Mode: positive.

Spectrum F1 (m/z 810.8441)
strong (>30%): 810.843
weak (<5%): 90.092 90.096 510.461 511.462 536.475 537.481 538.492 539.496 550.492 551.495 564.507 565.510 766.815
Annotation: Not annotated. The spectrum may be mixed. It comes off at 12.2 min. CE 35.

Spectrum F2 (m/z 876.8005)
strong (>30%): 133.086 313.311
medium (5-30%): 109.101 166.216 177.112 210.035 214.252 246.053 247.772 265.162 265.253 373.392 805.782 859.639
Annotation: By mass alone: 109.101 C8H13+. The spectrum may be mixed. It comes off at 11.7 min. CE 35.

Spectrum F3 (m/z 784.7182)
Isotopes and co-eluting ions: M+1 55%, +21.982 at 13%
strong (>30%): 766.708 [C51H92NO3+ (loss of H2O)] 784.719 [C51H94NO4+ precursor]
medium (5-30%): 256.264 [C16H34NO+] 298.274 [C18H36NO2+] 492.457 510.468 [C35H60NO+] 528.479 [C35H62NO2+] 546.489 [C35H64NO3+] 748.697 [C51H90NO2+ (loss of 2 H2O)]
weak (<5%): 95.085 [C7H11+] 109.101 [C8H13+] 163.148 [C12H19+] 191.180 [C14H23+] 201.164 [C15H21+]
Annotation: Tentatively CCCCCCCCCCCCCCCC(=O)NCC(O)C(O)C(O)CCC(C)C1CCC2(C)C1CCC1(C)C2CCC2C3(C)CCCC(C)(C)C3CCC21C or a related isomer (C51H93NO4, [M+H]+). It comes off at 11.3 min. CE 35.
Possible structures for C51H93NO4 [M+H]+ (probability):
  CCCCCCCCCCCCCCCC(=O)NCC(O)C(O)C(O)CCC(C)C1CCC2(C)C1CCC1(C)C2CCC2C3(C)CCCC(C)(C)C3CCC21C: 0.51
  something else: 0.49

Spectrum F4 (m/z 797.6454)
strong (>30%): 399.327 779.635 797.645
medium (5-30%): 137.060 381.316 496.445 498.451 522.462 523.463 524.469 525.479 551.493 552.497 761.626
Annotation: The ion at 399.327 would be the monomer if this is a proton-bound dimer. Neutral losses: H2O to 779.635. The spectrum may be mixed. It comes off at 11.9 min. CE 35.

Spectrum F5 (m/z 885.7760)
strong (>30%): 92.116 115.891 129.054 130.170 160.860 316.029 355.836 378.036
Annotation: Tentative composition C56H102NO6+. The selected precursor is its M+1 isotope peak. It comes off at 11.3 min. CE 35.

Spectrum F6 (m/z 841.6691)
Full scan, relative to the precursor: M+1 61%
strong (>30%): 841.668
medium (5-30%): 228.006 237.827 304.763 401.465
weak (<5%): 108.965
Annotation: Ion formula C51H94KO6+; adduct and structure open. Another ion of the same compound would help confirm this. It comes off at 11.9 min. CE 35.

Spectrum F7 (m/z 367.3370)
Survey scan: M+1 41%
strong (>30%): 81.070 [C6H9+] 145.101 [C11H13+] 159.117 [C12H15+] 367.337 [C27H43+ precursor]
medium (5-30%): 71.086 [C5H11+] 83.086 [C6H11+] 93.070 [C7H9+] 95.085 [C7H11+] 117.070 [C9H9+] 131.085 [C10H11+] 133.101 147.117 [C11H15+] 241.195 [C18H25+ (loss of C9H18)] 321.169
Annotation: [M+H-2H2O]+ of C27H46O2; probably 7alpha-Hydroxycholesterol, CC(C)CCCC(C)C1CCC2C3C(O)C=C4CC(O)CCC4(C)C3CCC12C or a near isomer. Class: Steroids and steroid derivatives. It comes off at 11.7 min. CE 35.
Possible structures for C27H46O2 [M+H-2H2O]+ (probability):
  7alpha-Hydroxycholesterol, CC(C)CCCC(C)C1CCC2C3C(O)C=C4CC(O)CCC4(C)C3CCC12C: 0.39
  4beta-hydroxy-cholesterol (LMST01010014), CC(C)CCCC(C)C1CCC2C3CC=C4C(O)C(O)CCC4(C)C3CCC12C: 0.17
  CC(C)CCCC(C)C1CCC2C3C=CC4(O)CC(O)CCC4(C)C3CCC12C: 0.07
  CC(C)CCCC(C)C1CCC2C3CC(O)C4=CC(O)CCC4(C)C3CCC12C: 0.07
  something else: 0.30

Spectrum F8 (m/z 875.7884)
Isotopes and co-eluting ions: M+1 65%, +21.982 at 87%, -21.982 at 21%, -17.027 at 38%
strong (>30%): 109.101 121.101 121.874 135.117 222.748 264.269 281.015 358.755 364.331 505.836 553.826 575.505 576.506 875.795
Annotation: Ion formula C55H104NO6+; adduct and structure open. The selected precursor is its M+1 isotope peak. It comes off at 11.9 min. CE 35.

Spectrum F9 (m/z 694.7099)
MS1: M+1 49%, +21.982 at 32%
strong (>30%): 676.697 [C45H90NO2+ (loss of H2O)]
medium (5-30%): 336.362 [C23H46N+] 340.358 [C22H46NO+] 354.374 [C23H48NO+] 658.687 [C45H88NO+ (loss of 2 H2O)] 694.707 [C45H92NO3+ precursor]
weak (<5%): 81.070 [C6H9+] 89.060 95.085 372.385
Annotation: Likely the lipid Cer 45:0;O2 (C45H91NO3, [M+H]+). It comes off at 11.3 min. CE 35.

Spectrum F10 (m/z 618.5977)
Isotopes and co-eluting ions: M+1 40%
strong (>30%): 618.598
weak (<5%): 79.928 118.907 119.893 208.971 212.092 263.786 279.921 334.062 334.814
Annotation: Reads as inorganic or metal-containing ion. It comes off at 11.9 min. CE 35.

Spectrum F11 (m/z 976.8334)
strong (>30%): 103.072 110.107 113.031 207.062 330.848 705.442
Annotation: Tentative composition C63H110NO6+. Much of the strong signal is not assigned to this ion. It comes off at 12.1 min. CE 35.

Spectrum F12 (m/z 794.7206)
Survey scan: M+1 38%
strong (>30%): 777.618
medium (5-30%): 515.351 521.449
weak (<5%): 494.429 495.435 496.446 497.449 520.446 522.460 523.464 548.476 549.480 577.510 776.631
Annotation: Ion formula C49H96NO6+; adduct and structure open. This scan alone may not settle the call. Much of the strong signal is not assigned to this ion. It comes off at 11.5 min. CE 35.

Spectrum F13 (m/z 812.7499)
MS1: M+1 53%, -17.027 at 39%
strong (>30%): 794.739 [C53H96NO3+ (loss of H2O)] 812.750 [C53H98NO4+ precursor]
medium (5-30%): 284.295 [C18H38NO+] 326.305 [C20H40NO2+] 492.457 528.478 [C35H62NO2+] 776.728 [C53H94NO2+ (loss of 2 H2O)]
weak (<5%): 95.085 [C7H11+] 107.085 [C8H11+] 123.117 [C9H15+] 163.148 [C12H19+] 201.163 [C15H21+] 510.468 [C35H60NO+] 546.487 [C35H64NO3+]
Annotation: Ion C53H98NO4+, likely [M+H]+ of C53H97NO4; structure open. It comes off at 11.8 min. CE 35.
Possible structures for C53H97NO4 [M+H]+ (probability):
  CCCCCCCCCCCCCCCCCC(=O)NCC(O)C(O)C(O)CCC(C)C1CCC2(C)C1CCC1(C)C2CCC2C3(C)CCCC(C)(C)C3CCC21C (in silico): 0.15
  CCCCCCCCCCCCCCCCCC(=O)NC(CO)C(O)C(O)CCC(C)C1CCC2(C)C1CCC1(C)C2CCC2C3(C)CCCC(C)(C)C3CCC21C (in silico): 0.04
  something else: 0.81

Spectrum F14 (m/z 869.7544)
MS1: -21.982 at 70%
strong (>30%): 869.756 [C54H102NaO6+ precursor]
medium (5-30%): 587.502
weak (<5%): 105.070 [C8H9+] 244.182 [C17H24O+•] 341.981 368.330 406.413 548.475 574.492 576.505 598.494 [C37H67NaO4+•] 670.274 718.411 762.754
Annotation: Tentative composition C54H102NaO6+. It comes off at 11.3 min. CE 35.

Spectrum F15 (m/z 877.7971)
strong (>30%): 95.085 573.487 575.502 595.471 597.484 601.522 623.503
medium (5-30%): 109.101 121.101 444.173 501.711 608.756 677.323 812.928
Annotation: By mass alone: 121.101 C9H13+, 109.101 C8H13+, 95.085 C7H11+. The spectrum may be mixed. It comes off at 12.0 min. CE 35.

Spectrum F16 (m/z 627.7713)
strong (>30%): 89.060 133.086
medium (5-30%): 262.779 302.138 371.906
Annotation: By mass alone: 89.060 C4H9O2+. Possible markers: 89.060 (polyethylene glycol unit). The spectrum may be mixed. It comes off at 11.5 min. CE 35.

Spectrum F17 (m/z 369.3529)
strong (>30%): 67.054 [C5H7+] 81.070 [C6H9+] 95.086 [C7H11+] 109.101 [C8H13+] 135.117 [C10H15+] 147.117 [C11H15+] 149.133 [C11H17+] 161.133 [C12H17+] 330.709 369.352 [C27H45+ precursor]
medium (5-30%): 84.968 189.151 202.257 259.208
Annotation: Tentatively 5-beta-cholestan-3-beta,6-beta-diol, CC(C)CCCC(C)C1CCC2C3CC(O)C4CC(O)CCC4(C)C3CCC12C or a related isomer (C27H48O2, [M+H-2H2O]+). Class: Steroids and steroid derivatives. This scan alone may not settle the call. It comes off at 11.6 min. CE 35.

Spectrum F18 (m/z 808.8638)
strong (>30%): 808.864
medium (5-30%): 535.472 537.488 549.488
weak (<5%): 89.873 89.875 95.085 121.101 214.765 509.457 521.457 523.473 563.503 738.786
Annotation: By mass alone: 121.101 C9H13+, 95.085 C7H11+. The spectrum may be mixed. It comes off at 12.0 min. CE 35.

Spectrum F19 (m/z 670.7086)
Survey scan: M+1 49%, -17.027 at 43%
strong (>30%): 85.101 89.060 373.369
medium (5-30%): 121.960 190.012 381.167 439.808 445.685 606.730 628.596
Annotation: Tentatively Archaeol, CC(C)CCCC(C)CCCC(C)CCCC(C)CCOCC(CO)OCCC(C)CCCC(C)CCCC(C)CCCC(C)C or a related isomer (C43H88O3, [M+NH4]+). It comes off at 11.7 min. CE 35.

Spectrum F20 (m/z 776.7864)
strong (>30%): 89.060 133.086 758.775 [C51H100NO2+ (loss of H2O)]
medium (5-30%): 87.044 [C4H7O2+] 131.071 [C6H11O3+] 177.112 254.178 364.395 [C25H50N+] 382.406 486.447 591.358 596.283 759.546 776.785 [C51H102NO3+ precursor]
Annotation: Ion C51H102NO3+, likely [M+H-H2O]+ of C51H103NO4; structure open. The spectrum may be mixed. It comes off at 12.2 min. CE 35.

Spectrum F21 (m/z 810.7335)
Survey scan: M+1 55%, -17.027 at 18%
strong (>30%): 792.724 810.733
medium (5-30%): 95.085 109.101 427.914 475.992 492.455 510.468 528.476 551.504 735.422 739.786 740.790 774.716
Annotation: Neutral losses: H2O to 792.724. By mass alone: 109.101 C8H13+, 95.085 C7H11+. It comes off at 11.4 min. CE 35.

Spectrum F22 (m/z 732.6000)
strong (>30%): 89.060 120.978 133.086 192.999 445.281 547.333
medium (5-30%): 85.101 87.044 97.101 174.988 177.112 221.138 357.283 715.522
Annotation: By mass alone: 97.101 C7H13+, 89.060 C4H9O2+, 87.044 C4H7O2+, 85.101 C6H13+. Possible markers: 89.060 (polyethylene glycol unit). The spectrum may be mixed. It comes off at 12.1 min. CE 35.

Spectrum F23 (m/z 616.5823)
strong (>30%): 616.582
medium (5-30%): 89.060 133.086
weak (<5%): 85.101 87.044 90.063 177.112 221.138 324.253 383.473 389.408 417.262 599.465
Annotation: By mass alone: 89.060 C4H9O2+, 87.044 C4H7O2+, 85.101 C6H13+. Possible markers: 89.060 (polyethylene glycol unit). The spectrum may be mixed. It comes off at 11.5 min. CE 35.

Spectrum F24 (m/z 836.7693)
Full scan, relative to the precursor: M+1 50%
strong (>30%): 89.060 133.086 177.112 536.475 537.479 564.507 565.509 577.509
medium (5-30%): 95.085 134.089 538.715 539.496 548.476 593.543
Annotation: Ion formula C52H102NO6+; adduct and structure open. This scan alone may not settle the call. It comes off at 12.1 min. CE 35.

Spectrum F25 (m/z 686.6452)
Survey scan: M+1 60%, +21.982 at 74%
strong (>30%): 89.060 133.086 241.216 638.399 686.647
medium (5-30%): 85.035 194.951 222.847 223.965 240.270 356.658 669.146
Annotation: By mass alone: 89.060 C4H9O2+. Possible markers: 89.060 (polyethylene glycol unit). It comes off at 11.8 min. CE 35.

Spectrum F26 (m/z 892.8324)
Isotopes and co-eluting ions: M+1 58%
strong (>30%): 265.253 [C18H33O+] 283.263 [C18H35O2+] 577.519 [C37H69O4+] 619.529
medium (5-30%): 95.086 [C7H11+] 135.117 [C10H15+] 247.242 [C18H31+] 529.499 547.510 [C36H67O3+] 579.531 591.498 593.512 [C37H69O5+] 601.517 892.833 [C56H110NO6+ precursor]
Annotation: Tentative composition C56H110NO6+. It comes off at 11.3 min. CE 35.

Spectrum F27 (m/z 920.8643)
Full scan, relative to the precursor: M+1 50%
strong (>30%): 133.086 265.253 [C18H33O+] 283.263 [C18H35O2+] 575.504
medium (5-30%): 135.117 [C10H15+] 177.112 247.242 [C18H31+] 293.284 [C20H37O+] 311.294 [C20H39O2+] 547.510 [C36H67O3+] 619.525 623.504 647.501 903.663
Annotation: Tentative composition C58H114NO6+. It comes off at 11.7 min. CE 35.

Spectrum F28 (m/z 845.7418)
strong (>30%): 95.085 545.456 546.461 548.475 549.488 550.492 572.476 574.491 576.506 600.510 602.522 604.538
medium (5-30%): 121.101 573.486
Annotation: Ion formula C53H98NO6+; adduct and structure open. The selected precursor is its M+1 isotope peak. It comes off at 11.7 min. CE 35.

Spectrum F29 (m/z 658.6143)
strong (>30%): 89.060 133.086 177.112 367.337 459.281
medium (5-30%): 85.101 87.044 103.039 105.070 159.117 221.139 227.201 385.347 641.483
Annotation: By mass alone: 159.117 C12H15+, 105.070 C8H9+, 103.039 C4H7O3+, 89.060 C4H9O2+, 87.044 C4H7O2+, 85.101 C6H13+. Possible markers: 89.060 (polyethylene glycol unit). The spectrum may be mixed. It comes off at 11.8 min. CE 35.

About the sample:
Sample origin: Homo sapiens
MS platform: Obitrap ID-X Tribrid
Study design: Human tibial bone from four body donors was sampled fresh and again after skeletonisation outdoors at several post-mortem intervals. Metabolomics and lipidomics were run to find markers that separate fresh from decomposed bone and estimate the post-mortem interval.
Material: tibial bone
Clinical group: deceased body donor
Time: 834 days post-mortem
Decomposition stage: Skeletonised
Method: reversed-phase C18, positive ESI, lipidomics
Project: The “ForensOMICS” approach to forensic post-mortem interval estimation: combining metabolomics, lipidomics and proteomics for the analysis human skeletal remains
